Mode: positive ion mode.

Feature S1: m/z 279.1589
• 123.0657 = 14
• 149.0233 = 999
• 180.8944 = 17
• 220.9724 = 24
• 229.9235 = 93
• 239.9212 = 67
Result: Likely formula C16H22O4 ([M+H]+, ion C16H23O4+). It comes off at 0.7 min.
Chance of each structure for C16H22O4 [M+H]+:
0.30 Dibutyl phthalate, CCCCOC(=O)c1ccccc1C(=O)OCCCC
0.08 Diisobutyl phthalate, CC(C)COC(=O)c1ccccc1C(=O)OCC(C)C
0.05 MEHP, CCCCC(CC)COC(=O)c1ccccc1C(=O)O
0.05 Octyl hydrogen phthalate, CCCCCCCCOC(=O)c1ccccc1C(=O)O
0.52 other

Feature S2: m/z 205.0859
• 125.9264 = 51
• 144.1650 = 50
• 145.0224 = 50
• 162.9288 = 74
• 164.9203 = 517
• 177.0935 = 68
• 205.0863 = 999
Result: Best ion formula, uncertain: C12H13O3+. A better scan would help confirm this. It comes off at 0.7 min.

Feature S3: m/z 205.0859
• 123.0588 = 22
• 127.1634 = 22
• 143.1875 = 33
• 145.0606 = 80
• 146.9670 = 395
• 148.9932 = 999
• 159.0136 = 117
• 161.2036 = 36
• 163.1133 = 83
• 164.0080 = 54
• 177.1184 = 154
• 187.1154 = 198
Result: Best ion formula, uncertain: C12H13O3+. A better scan would help confirm this. Some main peaks are unassigned, so the spectrum may be mixed. It comes off at 0.7 min.

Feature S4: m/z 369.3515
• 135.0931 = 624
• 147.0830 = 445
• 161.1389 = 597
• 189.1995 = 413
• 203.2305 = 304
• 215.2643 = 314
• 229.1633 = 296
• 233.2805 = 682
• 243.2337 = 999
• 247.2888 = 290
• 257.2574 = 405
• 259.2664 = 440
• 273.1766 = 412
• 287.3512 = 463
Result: Ion formula C27H45+; adduct and structure open. A better scan would help confirm this. Some main peaks are unassigned, so the spectrum may be mixed. It comes off at 0.9 min.

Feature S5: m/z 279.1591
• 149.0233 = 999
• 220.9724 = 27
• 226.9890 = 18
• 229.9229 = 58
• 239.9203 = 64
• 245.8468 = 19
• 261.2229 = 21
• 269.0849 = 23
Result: Likely formula C16H22O4 ([M+H]+, ion C16H23O4+). Class: Benzene and substituted derivatives. It comes off at 0.9 min.
Chance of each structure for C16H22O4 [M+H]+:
0.30 Dibutyl phthalate, CCCCOC(=O)c1ccccc1C(=O)OCCCC
0.08 Diisobutyl phthalate, CC(C)COC(=O)c1ccccc1C(=O)OCC(C)C
0.05 MEHP, CCCCC(CC)COC(=O)c1ccccc1C(=O)O
0.05 Octyl hydrogen phthalate, CCCCCCCCOC(=O)c1ccccc1C(=O)O
0.52 other

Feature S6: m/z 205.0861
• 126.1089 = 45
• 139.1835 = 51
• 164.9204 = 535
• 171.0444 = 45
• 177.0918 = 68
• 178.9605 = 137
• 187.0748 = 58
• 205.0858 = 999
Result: Reads as inorganic or metal-containing ion. It comes off at 0.9 min.

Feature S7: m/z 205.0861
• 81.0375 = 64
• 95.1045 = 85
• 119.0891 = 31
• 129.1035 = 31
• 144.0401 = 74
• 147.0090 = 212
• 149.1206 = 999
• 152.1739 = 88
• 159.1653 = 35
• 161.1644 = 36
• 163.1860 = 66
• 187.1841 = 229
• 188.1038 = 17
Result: Best ion formula, uncertain: C12H13O3+. A better scan would help confirm this. Some main peaks are unassigned, so the spectrum may be mixed. It comes off at 1.0 min.

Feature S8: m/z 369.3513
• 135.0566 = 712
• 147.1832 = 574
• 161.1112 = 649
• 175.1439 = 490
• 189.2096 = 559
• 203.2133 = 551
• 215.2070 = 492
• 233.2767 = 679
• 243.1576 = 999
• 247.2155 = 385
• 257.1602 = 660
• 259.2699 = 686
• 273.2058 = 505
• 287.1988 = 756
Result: Ion formula C27H45+; adduct and structure open. A better scan would help confirm this. Some main peaks are unassigned, so the spectrum may be mixed. It comes off at 1.1 min.

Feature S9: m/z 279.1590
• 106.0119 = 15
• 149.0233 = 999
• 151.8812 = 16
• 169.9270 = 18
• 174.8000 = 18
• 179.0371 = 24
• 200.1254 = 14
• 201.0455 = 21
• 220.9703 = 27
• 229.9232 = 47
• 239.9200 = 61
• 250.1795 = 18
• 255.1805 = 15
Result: Likely formula C16H22O4 ([M+H]+, ion C16H23O4+). Class: Benzene and substituted derivatives. A better scan would help confirm this. It comes off at 1.1 min.
Chance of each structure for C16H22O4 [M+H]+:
0.29 Dibutyl phthalate, CCCCOC(=O)c1ccccc1C(=O)OCCCC
0.09 Diisobutyl phthalate, CC(C)COC(=O)c1ccccc1C(=O)OCC(C)C
0.06 MEHP, CCCCC(CC)COC(=O)c1ccccc1C(=O)O
0.04 Octyl hydrogen phthalate, CCCCCCCCOC(=O)c1ccccc1C(=O)O
0.52 other

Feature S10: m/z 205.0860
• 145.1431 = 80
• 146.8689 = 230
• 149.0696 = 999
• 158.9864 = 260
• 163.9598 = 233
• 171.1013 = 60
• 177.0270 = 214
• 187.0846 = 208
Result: Best ion formula, uncertain: C12H13O3+. A better scan would help confirm this. Some main peaks are unassigned, so the spectrum may be mixed. It comes off at 1.2 min.

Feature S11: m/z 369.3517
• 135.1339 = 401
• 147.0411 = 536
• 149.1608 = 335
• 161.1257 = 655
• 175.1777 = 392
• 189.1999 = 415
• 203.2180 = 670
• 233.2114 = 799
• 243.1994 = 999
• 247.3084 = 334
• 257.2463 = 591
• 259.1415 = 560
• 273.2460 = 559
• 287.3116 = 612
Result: Best ion formula, uncertain: C27H45+. A better scan would help confirm this. Some main peaks are unassigned, so the spectrum may be mixed. It comes off at 1.3 min.

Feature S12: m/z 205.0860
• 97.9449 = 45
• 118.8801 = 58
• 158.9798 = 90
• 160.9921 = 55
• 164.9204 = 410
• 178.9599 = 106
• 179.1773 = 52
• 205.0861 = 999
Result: Best ion formula, uncertain: C12H13O3+. A better scan would help confirm this. It comes off at 1.3 min.

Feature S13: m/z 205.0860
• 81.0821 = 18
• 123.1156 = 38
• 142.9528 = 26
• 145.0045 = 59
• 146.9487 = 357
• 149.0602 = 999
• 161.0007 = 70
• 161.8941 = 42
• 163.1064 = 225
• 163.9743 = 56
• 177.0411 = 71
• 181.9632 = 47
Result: Best ion formula, uncertain: C12H13O3+. A better scan would help confirm this. It comes off at 1.4 min.

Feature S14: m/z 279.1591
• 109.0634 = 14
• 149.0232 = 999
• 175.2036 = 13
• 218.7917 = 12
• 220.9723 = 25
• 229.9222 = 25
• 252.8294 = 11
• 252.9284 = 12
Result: Likely formula C16H22O4 ([M+H]+, ion C16H23O4+). Class: Benzene and substituted derivatives. It comes off at 1.5 min.
Chance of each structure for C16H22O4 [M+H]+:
0.30 Dibutyl phthalate, CCCCOC(=O)c1ccccc1C(=O)OCCCC
0.08 Diisobutyl phthalate, CC(C)COC(=O)c1ccccc1C(=O)OCC(C)C
0.05 MEHP, CCCCC(CC)COC(=O)c1ccccc1C(=O)O
0.05 Octyl hydrogen phthalate, CCCCCCCCOC(=O)c1ccccc1C(=O)O
0.52 other

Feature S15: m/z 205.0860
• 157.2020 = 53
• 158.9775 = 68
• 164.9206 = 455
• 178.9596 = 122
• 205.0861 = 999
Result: Best ion formula, uncertain: C12H13O3+. A better scan would help confirm this. It comes off at 1.5 min.

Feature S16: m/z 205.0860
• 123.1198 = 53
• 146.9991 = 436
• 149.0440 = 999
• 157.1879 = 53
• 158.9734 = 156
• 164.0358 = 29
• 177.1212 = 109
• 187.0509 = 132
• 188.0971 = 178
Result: Best ion formula, uncertain: C12H13O3+. A better scan would help confirm this. Some main peaks are unassigned, so the spectrum may be mixed. It comes off at 1.6 min.

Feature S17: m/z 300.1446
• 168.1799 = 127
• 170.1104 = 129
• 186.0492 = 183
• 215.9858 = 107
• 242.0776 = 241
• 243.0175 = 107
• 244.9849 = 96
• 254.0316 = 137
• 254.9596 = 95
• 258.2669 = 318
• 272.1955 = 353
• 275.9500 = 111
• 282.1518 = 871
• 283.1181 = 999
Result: Precursor loses NH3 to 283.1181. Best ion formula, uncertain: C15H18N5O2+. It comes off at 1.6 min.

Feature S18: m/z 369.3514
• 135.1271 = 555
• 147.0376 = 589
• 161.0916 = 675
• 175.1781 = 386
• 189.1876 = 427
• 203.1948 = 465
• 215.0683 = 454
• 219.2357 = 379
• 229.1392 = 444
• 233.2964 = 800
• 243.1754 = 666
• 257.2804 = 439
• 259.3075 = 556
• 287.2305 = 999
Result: Ion formula C27H45+; adduct and structure open. A better scan would help confirm this. Some main peaks are unassigned, so the spectrum may be mixed. It comes off at 1.7 min.

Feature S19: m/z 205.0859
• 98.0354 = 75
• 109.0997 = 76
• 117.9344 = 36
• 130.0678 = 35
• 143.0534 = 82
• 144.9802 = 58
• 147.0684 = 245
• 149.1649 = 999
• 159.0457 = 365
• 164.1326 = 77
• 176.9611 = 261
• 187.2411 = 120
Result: Best ion formula, uncertain: C12H13O3+. A better scan would help confirm this. Some main peaks are unassigned, so the spectrum may be mixed. It comes off at 1.8 min.

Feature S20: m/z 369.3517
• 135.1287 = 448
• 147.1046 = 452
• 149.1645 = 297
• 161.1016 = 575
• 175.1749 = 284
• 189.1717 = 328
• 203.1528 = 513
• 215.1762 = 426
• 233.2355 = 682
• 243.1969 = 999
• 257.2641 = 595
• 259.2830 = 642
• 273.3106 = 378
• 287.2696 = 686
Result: Best ion formula, uncertain: C27H45+. A better scan would help confirm this. Some main peaks are unassigned, so the spectrum may be mixed. It comes off at 1.9 min.

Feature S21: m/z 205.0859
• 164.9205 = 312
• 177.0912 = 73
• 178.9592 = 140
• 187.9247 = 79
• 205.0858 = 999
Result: Precursor loses CO to 177.0912. Best ion formula, uncertain: C12H13O3+. A better scan would help confirm this. It comes off at 2.0 min.

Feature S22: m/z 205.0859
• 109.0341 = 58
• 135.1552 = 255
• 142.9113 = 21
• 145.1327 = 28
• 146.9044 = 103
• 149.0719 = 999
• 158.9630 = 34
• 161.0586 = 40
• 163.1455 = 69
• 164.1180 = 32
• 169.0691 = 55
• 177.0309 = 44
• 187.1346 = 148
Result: Best ion formula, uncertain: C12H13O3+. A better scan would help confirm this. Some main peaks are unassigned, so the spectrum may be mixed. It comes off at 2.0 min.

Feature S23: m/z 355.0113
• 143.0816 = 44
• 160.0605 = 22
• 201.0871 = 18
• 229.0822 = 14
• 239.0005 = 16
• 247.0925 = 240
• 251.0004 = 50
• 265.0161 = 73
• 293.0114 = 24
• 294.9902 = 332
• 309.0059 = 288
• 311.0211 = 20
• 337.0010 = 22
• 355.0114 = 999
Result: Precursor loses CH2O2 to 309.0059, C2H4O2 to 294.9902. By mass alone: 143.0816 C6H11N2O2+. No formula scored well. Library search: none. It comes off at 2.0 min.

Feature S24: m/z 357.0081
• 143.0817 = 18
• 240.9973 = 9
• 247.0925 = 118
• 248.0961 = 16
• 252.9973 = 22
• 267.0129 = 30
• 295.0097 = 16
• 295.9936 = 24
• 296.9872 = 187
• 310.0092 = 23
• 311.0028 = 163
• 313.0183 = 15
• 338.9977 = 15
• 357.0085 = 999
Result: Precursor loses CH2O2 to 311.0028, C2H4O2 to 296.9872. By mass alone: 143.0817 C6H11N2O2+. No formula scored well. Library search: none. It comes off at 2.1 min.

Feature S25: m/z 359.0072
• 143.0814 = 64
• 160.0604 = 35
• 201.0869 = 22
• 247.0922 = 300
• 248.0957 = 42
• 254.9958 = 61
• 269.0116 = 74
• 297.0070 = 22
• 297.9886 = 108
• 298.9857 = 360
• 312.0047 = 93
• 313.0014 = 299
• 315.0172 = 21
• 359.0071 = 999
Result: Precursor loses CH2O2 to 313.0014, C2H4O2 to 298.9857. By mass alone: 143.0814 C6H11N2O2+. No formula scored well. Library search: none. It comes off at 2.2 min.

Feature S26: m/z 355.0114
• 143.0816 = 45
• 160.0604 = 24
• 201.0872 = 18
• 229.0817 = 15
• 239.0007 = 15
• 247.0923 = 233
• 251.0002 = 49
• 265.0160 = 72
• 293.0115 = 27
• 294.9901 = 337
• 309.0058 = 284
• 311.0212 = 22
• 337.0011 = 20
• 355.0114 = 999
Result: Precursor loses CH2O2 to 309.0058, C2H4O2 to 294.9901. By mass alone: 143.0816 C6H11N2O2+. No formula scored well. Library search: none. It comes off at 2.2 min.

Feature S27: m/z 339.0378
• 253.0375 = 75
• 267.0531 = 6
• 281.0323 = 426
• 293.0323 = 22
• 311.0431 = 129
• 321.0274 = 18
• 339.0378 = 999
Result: Reads as metal adduct ion. It comes off at 2.3 min.

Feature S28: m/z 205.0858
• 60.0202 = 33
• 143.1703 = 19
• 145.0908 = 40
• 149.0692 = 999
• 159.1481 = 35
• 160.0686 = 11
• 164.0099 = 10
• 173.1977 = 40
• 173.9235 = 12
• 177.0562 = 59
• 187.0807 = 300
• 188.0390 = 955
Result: Best ion formula, uncertain: C12H13O3+. A better scan would help confirm this. Some main peaks are unassigned, so the spectrum may be mixed. It comes off at 2.4 min.

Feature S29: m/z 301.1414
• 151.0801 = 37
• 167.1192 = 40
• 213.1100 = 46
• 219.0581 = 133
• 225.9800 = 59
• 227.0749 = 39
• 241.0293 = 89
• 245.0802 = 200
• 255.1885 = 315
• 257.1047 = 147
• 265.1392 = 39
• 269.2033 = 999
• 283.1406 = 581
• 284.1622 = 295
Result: Precursor loses C4H8 to 245.0802. Best ion formula, uncertain: C16H22NaO4+. This ion alone may not settle the call. It comes off at 2.6 min.

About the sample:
Source: Homo sapiens
Study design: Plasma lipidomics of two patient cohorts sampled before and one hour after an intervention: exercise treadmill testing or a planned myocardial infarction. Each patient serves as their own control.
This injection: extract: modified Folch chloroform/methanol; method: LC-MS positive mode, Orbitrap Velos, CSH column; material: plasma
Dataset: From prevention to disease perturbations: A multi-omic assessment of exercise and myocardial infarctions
